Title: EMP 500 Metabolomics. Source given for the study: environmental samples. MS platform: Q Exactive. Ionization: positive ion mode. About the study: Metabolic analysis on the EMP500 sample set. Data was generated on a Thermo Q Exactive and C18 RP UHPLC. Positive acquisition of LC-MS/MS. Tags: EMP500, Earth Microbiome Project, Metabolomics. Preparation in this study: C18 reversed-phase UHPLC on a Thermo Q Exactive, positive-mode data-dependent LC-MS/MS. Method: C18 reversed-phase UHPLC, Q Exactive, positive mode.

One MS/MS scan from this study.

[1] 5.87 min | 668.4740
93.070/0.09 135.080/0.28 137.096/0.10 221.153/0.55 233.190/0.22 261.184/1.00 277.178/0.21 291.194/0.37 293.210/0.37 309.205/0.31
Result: Formula candidates: C37H66NO9+, score 0.54. Assuming C37H66NO9+: main product ions: 309.205 C18H29O4+, 293.210 C18H29O3+, 291.194 C18H27O3+, 277.178 C17H25O3+, 261.184 C17H25O2+, 233.190 C16H25O+, 221.153 C14H21O2+, 137.096 C9H13O+, 135.080 C9H11O+, 93.070 C7H9+. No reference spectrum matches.
